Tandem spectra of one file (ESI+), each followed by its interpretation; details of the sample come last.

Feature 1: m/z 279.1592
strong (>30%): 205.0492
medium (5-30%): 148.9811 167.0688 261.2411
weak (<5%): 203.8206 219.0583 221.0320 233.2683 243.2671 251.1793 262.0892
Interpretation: The ion is C16H23O4+. This scan alone may not settle the call. Much of the strong signal is not assigned to this ion. RT = 90.1 min

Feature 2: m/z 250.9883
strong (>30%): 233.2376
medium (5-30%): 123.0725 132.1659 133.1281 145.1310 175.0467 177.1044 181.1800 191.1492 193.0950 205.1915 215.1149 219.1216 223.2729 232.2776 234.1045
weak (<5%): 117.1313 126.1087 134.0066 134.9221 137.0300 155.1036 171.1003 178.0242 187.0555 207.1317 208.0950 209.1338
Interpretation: Reads as inorganic or metal-containing ion. This scan alone may not settle the call. RT = 89.9 min

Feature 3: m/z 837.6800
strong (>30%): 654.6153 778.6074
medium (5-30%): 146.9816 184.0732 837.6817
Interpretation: Probably SM 42:1;O2, C47H95N2O6P, as [M+Na]+. RT = 89.9 min.
Fragment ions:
146.9816 C2H5NaO4P+
778.6074 C44H86NNaO6P+
837.6817 C47H95N2NaO6P+ (precursor)

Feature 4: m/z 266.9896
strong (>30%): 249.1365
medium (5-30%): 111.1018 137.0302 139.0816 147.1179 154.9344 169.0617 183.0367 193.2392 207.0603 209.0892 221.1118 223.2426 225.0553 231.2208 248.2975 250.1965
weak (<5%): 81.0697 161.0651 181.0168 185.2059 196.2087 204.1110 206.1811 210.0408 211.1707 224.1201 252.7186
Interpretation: Reads as inorganic or metal-containing ion. This scan alone may not settle the call. RT = 90.0 min

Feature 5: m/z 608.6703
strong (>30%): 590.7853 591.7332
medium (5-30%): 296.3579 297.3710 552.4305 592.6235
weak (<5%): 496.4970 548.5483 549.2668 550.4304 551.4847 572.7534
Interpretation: Reads as inorganic or metal-containing ion. RT = 89.9 min

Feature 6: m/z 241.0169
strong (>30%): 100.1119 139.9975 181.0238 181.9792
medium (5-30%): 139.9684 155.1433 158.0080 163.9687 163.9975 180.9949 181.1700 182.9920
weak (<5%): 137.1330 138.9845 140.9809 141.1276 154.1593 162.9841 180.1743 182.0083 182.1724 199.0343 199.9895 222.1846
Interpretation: Likely calcium adduct ion: CaC4H13N2O5S+. RT = 89.9 min

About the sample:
Organism: Homo sapiens
MS platform: LTQ Orbitrap Velos
Time: 0 h
Treatment: icMERS-CoV infection
Material: primary lung fibroblasts
Method: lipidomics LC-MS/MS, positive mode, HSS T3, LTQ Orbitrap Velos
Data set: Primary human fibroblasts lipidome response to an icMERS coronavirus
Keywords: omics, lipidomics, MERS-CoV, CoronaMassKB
